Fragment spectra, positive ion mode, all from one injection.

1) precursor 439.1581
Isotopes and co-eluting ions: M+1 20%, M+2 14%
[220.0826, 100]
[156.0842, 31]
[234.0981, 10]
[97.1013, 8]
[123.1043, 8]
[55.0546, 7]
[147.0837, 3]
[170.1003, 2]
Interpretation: Possibly a dimer of the ion at 220.0826. Small ions: 97.1013 C7H13+, 55.0546 C4H7+. Retention time: 1.1 min. CE 30.

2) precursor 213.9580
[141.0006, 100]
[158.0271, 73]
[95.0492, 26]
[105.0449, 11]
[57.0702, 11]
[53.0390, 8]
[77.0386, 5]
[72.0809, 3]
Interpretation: Not annotated. The spectrum may be mixed. Retention time: 2.9 min. CE 30.

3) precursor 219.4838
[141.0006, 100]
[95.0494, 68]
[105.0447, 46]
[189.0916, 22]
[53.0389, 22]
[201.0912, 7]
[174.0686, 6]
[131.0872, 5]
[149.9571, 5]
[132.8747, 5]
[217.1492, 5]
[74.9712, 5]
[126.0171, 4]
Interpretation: Unknown. Retention time: 3.1 min. CE 30.

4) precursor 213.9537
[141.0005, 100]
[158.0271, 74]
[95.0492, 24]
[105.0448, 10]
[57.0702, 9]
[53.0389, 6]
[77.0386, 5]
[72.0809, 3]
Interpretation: Unassigned. Retention time: 3.1 min. CE 30.

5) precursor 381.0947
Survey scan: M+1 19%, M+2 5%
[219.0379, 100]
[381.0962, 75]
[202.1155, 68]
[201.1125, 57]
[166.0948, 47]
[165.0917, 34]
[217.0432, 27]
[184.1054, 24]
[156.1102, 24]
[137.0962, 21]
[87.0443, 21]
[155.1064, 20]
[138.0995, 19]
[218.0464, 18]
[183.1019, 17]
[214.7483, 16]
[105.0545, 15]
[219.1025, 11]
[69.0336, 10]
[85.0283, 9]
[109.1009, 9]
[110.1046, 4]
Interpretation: Small ions: 155.1064 C9H15O2+, 137.0962 C9H13O+, 109.1009 C8H13+, 105.0545 C4H9O3+, 87.0443 C4H7O2+, 85.0283 C4H5O2+, 69.0336 C4H5O+. Retention time: 4.2 min. CE 30.

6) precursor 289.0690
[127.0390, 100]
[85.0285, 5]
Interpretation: C10H18KO7+; most likely C10H18O7 as [M+K]+. No structure assigned. Another ion of the same compound would help confirm this. The spectrum may be mixed. Retention time: 4.4 min. CE 30.
Peaks: 127.0390: C6H7O3+ loss of C4H11KO4; 85.0285: C4H5O2+

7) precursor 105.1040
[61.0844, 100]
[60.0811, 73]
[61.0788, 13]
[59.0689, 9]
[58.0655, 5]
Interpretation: Small ions: 60.0811 C3H10N+, 58.0655 C3H8N+. The spectrum may be mixed. Retention time: 5.0 min. CE 30.

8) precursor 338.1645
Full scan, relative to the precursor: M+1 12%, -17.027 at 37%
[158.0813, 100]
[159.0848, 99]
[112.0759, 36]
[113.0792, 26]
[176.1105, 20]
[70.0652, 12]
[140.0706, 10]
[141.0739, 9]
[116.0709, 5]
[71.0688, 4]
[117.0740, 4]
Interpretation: C13H25N2O8+; most likely C13H21NO8 as [M+NH4]+. No structure assigned. What was isolated is the M+1 isotope of that ion. Retention time: 5.1 min. CE 30.

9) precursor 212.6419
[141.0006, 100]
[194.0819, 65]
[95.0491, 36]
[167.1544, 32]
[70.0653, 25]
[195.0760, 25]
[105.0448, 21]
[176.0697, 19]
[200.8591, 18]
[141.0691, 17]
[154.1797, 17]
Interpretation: No confident match or formula. Retention time: 5.1 min. CE 30.

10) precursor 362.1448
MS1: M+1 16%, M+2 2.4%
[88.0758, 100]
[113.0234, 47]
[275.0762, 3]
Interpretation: Best ion formula, uncertain: C15H24NO9+. Retention time: 5.6 min. CE 30.
Peaks: 113.0234: C5H5O3+; 88.0758: C4H10NO+

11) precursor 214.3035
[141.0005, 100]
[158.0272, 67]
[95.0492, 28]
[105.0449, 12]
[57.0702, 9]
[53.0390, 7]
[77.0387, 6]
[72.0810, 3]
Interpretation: Unassigned. The spectrum may be mixed. Retention time: 5.6 min. CE 30.

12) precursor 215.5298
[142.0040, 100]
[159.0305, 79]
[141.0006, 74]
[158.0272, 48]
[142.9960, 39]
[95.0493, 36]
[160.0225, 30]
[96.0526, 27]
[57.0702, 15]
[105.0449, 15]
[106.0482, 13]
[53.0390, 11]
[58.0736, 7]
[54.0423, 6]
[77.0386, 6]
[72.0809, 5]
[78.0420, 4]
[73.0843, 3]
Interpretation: Unassigned. Retention time: 5.6 min. CE 30.

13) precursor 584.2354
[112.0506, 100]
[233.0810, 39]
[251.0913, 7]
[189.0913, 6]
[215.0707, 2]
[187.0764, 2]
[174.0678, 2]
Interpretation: Small ions: 112.0506 C4H6N3O+. Ranked ion formulas (unconfirmed): C28H34N5O9+, score 0.20. Retention time: 5.7 min. CE 30.

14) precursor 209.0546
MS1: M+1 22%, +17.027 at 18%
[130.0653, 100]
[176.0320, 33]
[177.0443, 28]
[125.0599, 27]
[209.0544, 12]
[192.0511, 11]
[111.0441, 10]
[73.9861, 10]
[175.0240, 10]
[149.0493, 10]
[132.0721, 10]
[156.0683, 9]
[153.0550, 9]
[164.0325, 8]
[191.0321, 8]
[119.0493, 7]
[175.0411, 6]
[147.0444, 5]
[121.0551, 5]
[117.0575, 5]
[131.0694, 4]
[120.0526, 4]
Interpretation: Small ions: 153.0550 C8H9O3+, 130.0653 C9H8N+, 125.0599 C7H9O2+, 111.0441 C6H7O2+. Retention time: 6.0 min. CE 30.

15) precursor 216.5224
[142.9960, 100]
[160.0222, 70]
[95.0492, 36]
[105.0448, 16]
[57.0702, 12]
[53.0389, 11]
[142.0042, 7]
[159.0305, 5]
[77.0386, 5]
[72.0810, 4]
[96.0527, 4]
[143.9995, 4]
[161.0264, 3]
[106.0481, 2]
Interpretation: No confident match or formula. Retention time: 6.2 min. CE 30.

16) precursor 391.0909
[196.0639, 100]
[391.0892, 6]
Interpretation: C16H20KN2O7+; most likely C16H20N2O7 as [M+K]+. No structure assigned. Another ion of the same compound would help confirm this. The spectrum may be mixed. Retention time: 6.5 min. CE 30.
Peaks: 391.0892: precursor; 196.0639: C12H8N2O+•

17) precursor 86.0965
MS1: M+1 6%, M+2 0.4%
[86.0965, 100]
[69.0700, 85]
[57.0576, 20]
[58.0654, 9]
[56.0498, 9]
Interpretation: C5H12N+; most likely C5H11N as [M+H]+. No structure assigned. Retention time: 7.1 min. CE 30.
Peaks: 86.0965: precursor; 69.0700: C5H9+ loss of NH3; 58.0654: C3H8N+ loss of C2H4; 56.0498: C3H6N+ loss of C2H6

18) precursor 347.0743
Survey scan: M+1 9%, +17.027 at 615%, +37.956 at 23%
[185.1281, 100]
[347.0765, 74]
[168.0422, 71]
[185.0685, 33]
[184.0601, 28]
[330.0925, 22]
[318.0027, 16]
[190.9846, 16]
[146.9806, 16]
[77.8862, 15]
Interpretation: Composition C12H20KO9+; not identified further. Another ion of the same compound would help confirm this. Retention time: 7.2 min. CE 30.

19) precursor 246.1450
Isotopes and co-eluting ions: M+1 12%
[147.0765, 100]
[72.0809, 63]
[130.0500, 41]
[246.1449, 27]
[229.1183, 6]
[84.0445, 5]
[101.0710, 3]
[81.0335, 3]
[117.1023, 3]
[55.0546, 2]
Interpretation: [M+H]+ of C10H19N3O4; a weak lead is H-Val-Gln-OH, CC(C)C(N)C(=O)NC(CCC(N)=O)C(=O)O or something close to it. Retention time: 8.3 min. CE 30.
Structure candidates for C10H19N3O4 [M+H]+, most likely first: H-Val-Gln-OH, CC(C)C(N)C(=O)NC(CCC(N)=O)C(=O)O (65%); not listed (35%)
Peaks: 246.1449: precursor; 229.1183: C10H17N2O4+ loss of NH3; 147.0765: C5H11N2O3+ loss of C5H9NO; 130.0500: C5H8NO3+ loss of C5H12N2O; 84.0445: C4H6NO+ loss of C6H14N2O3; 72.0809: C4H10N+ loss of C6H10N2O4

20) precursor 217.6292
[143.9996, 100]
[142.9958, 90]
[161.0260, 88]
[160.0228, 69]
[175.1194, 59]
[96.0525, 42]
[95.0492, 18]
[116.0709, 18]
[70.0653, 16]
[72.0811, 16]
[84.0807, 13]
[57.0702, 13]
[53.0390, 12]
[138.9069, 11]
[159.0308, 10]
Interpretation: No annotation. Retention time: 8.5 min. CE 30.

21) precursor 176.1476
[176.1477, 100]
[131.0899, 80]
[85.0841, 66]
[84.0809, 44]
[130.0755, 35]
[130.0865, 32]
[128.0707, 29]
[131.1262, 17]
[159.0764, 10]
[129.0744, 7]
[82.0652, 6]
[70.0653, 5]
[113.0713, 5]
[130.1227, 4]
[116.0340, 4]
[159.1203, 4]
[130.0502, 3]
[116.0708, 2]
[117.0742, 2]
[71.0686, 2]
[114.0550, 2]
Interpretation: Composition C8H19N2O2+; not identified further. What was isolated is the M+1 isotope of that ion. Retention time: 9.2 min. CE 30.

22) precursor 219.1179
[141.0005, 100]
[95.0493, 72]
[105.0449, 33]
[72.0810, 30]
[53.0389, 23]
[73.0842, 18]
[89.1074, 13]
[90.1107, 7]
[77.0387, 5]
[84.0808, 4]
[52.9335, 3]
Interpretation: Small ions: 89.1074 C4H13N2+, 72.0810 C4H10N+, 53.0389 C4H5+. Retention time: 9.4 min. CE 30.

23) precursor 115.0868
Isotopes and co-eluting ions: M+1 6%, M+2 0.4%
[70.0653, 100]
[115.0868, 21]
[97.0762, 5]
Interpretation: Composition C5H11N2O+; not identified further. Likely class: Carboxylic acids and derivatives. Retention time: 9.6 min. CE 30.
Structure candidates, most likely first: 3-aminopiperidin-2-one, NC1CCCNC1=O as [M+H]+ (22%); Ornithine, NCCCC(N)C(=O)O as [M+H-H2O]+ (22%); prolinamide, NC(=O)C1CCCN1 as [M+H]+ (7%); not listed (49%)
Peaks: 115.0868: precursor; 97.0762: C5H9N2+ loss of H2O; 70.0653: C4H8N+ loss of CH3NO

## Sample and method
Organism or sample type: Arabidopsis thaliana
Acquired on: Thermo Q Exactive HF hybrid Orbitrap
Method: HILIC amide, positive mode
Material: plant tissue
Title: Arabidopsis Nit1 knockout metabolomics
